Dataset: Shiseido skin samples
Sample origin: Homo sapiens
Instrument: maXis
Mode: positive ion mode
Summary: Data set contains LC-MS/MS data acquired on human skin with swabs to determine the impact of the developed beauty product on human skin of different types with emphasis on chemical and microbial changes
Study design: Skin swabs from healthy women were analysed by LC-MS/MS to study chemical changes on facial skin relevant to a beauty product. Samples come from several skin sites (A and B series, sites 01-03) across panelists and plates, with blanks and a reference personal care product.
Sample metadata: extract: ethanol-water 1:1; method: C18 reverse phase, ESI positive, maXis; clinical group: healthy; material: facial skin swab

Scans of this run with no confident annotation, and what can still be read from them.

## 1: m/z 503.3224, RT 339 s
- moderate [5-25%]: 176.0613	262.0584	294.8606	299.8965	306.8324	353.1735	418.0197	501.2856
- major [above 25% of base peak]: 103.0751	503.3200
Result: Ion formula probably C24H48NaO9+. Another ion of the same compound would help confirm this. Some main peaks are unassigned, so the spectrum may be mixed.

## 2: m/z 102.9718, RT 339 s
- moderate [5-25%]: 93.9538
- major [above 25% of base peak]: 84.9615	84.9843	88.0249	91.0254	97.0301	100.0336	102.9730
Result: Losses from the precursor: H2O to 84.9615.

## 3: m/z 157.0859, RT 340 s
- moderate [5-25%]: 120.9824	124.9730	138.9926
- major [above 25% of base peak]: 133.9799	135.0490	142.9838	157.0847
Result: Likely inorganic or metal-containing ion.

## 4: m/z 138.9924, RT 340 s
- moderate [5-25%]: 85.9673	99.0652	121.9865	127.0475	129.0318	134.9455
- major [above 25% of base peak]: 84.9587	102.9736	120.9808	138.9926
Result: Likely calcium adduct ion: CaCH7O5+.

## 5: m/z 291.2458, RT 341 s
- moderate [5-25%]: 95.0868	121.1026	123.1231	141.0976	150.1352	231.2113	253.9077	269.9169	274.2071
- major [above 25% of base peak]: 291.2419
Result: By mass alone: 121.1026 C9H13+, 95.0868 C7H11+.

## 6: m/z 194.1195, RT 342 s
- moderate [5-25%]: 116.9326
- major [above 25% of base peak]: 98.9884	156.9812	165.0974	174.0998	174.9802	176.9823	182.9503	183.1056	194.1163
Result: Ion formula probably C11H16NO2+. This scan alone may not settle the call. Some main peaks are unassigned, so the spectrum may be mixed.

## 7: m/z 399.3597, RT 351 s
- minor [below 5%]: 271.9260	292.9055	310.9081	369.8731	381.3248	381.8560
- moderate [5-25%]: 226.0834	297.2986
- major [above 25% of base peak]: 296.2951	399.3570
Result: C23H47N2O3+; most likely C23H46N2O3 as [M+H]+. No structure assigned.
Possible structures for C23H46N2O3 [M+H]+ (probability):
  pendecamaine, CCCCCCCCCCCCCCCC(=O)NCCC[N+](C)(C)CC(=O)[O-] 0.49
  other 0.51
Peaks:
  m/z 296.2951 C19H38NO+ (loss of C4H9NO2)
  m/z 399.3570 precursor

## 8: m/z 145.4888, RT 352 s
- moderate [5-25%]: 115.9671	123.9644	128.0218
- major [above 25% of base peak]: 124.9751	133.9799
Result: Likely inorganic or metal-containing ion. This scan alone may not settle the call.

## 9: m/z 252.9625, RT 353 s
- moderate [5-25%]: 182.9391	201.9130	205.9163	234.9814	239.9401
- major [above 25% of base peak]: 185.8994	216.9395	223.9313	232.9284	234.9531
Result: Likely inorganic or metal-containing ion. This scan alone may not settle the call.

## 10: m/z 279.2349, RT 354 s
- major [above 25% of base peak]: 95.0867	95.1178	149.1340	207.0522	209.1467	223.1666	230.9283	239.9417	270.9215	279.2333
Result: Ion formula probably C18H31O2+. This scan alone may not settle the call. Some main peaks are unassigned, so the spectrum may be mixed.

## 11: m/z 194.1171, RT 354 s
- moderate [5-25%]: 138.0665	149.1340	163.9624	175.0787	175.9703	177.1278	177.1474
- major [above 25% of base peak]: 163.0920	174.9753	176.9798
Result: Likely inorganic or metal-containing ion. This scan alone may not settle the call.

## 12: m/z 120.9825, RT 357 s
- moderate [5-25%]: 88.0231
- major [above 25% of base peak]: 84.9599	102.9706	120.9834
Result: Likely inorganic or metal-containing ion. This scan alone may not settle the call.

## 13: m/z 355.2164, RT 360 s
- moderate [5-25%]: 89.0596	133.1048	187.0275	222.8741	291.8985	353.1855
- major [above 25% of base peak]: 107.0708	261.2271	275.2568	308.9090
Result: Ion formula probably C16H35O6S+. This scan alone may not settle the call. Some main peaks are unassigned, so the spectrum may be mixed.

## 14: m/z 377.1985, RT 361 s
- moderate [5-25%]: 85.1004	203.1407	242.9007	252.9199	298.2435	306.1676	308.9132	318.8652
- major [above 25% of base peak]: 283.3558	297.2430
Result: Ion formula probably C16H34NaO6S+. This scan alone may not settle the call. Some main peaks are unassigned, so the spectrum may be mixed.

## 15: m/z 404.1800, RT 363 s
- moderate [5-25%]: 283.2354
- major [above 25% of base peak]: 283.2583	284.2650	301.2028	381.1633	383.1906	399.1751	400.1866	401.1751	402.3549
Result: No annotation.

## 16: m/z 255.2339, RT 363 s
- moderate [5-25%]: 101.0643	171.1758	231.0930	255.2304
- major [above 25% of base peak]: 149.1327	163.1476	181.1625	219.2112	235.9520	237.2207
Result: Ion formula probably C16H31O2+. Some main peaks are unassigned, so the spectrum may be mixed.

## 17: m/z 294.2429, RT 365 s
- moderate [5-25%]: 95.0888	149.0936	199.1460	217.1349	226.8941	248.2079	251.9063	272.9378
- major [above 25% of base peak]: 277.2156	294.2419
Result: Ion formula probably C18H32NO2+.

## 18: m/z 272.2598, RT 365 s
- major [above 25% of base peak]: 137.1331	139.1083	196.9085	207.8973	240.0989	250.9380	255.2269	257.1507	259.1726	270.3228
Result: Ion formula probably C16H34NO2+. Some main peaks are unassigned, so the spectrum may be mixed.

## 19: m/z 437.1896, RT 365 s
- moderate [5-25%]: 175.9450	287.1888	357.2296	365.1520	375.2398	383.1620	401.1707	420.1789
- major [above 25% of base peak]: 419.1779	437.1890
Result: Ranked ion formulas (unconfirmed): C19H35O7P2+, score 0.13. Losses from the precursor: H2O to 419.1779, 2 H2O to 401.1707.

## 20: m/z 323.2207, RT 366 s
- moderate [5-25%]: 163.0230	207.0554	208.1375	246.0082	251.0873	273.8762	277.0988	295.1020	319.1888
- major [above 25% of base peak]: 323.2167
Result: Ion formula probably C17H32NaO4+. Another ion of the same compound would help confirm this. Some main peaks are unassigned, so the spectrum may be mixed.

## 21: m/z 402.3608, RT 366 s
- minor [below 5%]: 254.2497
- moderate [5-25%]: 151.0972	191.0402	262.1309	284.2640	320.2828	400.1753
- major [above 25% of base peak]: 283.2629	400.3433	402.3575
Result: Tentatively 2-hexadecanoyloxyethyl-bis(2-hydroxyethyl)-methylazanium, CCCCCCCCCCCCCCCC(=O)OCC[N+](C)(CCO)CCO or a related isomer (C23H48NO4, [M]+). This scan alone may not settle the call.
Possible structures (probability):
  2-hexadecanoyloxyethyl-bis(2-hydroxyethyl)-methylazanium, CCCCCCCCCCCCCCCC(=O)OCC[N+](C)(CCO)CCO as [M]+ 0.64
  2-[2-[2-(methylamino)ethoxy]ethoxy]ethyl hexadecanoate, CCCCCCCCCCCCCCCC(=O)OCCOCCOCCNC as [M+H]+ 0.03
  other 0.33
Peaks:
  m/z 151.0972 C6H15O4+
  m/z 254.2497 C16H32NO+ (loss of C7H16O3)
  m/z 283.2629 C18H35O2+ (loss of C5H13NO2)
  m/z 320.2828 C17H38NO4+ (loss of C6H10)
  m/z 402.3575 precursor

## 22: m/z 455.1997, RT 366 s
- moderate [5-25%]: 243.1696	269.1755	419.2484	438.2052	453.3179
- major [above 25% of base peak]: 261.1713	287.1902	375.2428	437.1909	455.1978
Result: Ranked ion formulas (unconfirmed): C25H31N2O4S+, score 0.26. Losses from the precursor: H2O to 437.1909, SO3 to 375.2428.

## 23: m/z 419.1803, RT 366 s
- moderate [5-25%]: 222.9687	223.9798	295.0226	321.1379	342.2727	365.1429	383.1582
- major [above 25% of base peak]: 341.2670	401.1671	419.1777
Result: Losses from the precursor: H2O to 401.1671, 2 H2O to 383.1582.

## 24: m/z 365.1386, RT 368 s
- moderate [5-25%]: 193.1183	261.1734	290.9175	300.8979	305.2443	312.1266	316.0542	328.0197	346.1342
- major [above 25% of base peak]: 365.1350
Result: Ion formula probably C20H22NaO5+. Another ion of the same compound would help confirm this.

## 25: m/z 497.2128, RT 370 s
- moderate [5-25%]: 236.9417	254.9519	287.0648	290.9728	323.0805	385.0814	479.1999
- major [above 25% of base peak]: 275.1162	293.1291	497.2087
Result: Losses from the precursor: H2O to 479.1999.

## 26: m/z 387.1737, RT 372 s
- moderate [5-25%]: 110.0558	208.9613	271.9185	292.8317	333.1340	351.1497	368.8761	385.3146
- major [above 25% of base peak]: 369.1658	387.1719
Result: Losses from the precursor: H2O to 369.1658, 2 H2O to 351.1497.

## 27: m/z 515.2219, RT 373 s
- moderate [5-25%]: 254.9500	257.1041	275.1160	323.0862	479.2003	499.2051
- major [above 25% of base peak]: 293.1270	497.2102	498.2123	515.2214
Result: Ranked ion formulas (unconfirmed): C18H35N4O13+, score 0.14. Losses from the precursor: H2O to 497.2102, 2 H2O to 479.2003.

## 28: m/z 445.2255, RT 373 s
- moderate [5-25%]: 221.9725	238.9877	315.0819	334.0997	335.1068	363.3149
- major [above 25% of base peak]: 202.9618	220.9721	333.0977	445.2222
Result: Tentatively Docusate, CCCCC(CC)COC(=O)CC(C(=O)OCC(CC)CCCC)S(=O)(=O)O (C20H38O7S, [M+Na]+). Likely class: Fatty Acyls.
Possible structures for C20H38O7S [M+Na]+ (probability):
  Docusate, CCCCC(CC)COC(=O)CC(C(=O)OCC(CC)CCCC)S(=O)(=O)O 0.62
  CCC(C)CC(C)(C)OC(=O)CC(C(=O)OC(C)(C)CC(C)CC)S(=O)(=O)O 0.05
  CCCCCC(C)(C)OC(=O)CC(C(=O)OC(C)(C)CCCCC)S(=O)(=O)O 0.04
  CCCC(C)C(CC)OC(=O)CC(C(=O)OC(CC)C(C)CCC)S(=O)(=O)O 0.03
  other 0.26
Peaks:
  m/z 202.9618 C4H4NaO6S+
  m/z 333.0977 C12H22NaO7S+ (loss of C8H16)
  m/z 445.2222 precursor

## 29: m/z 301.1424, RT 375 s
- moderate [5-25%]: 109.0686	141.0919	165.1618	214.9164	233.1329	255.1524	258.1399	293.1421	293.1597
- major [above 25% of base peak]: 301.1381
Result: Ion formula probably C16H22NaO4+. Another ion of the same compound would help confirm this. Some main peaks are unassigned, so the spectrum may be mixed.

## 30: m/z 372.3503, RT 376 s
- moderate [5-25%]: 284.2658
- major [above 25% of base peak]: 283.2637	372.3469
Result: Ion formula probably C22H46NO3+.
Peaks:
  m/z 283.2637 C18H35O2+ (loss of C4H11NO)
  m/z 372.3469 precursor
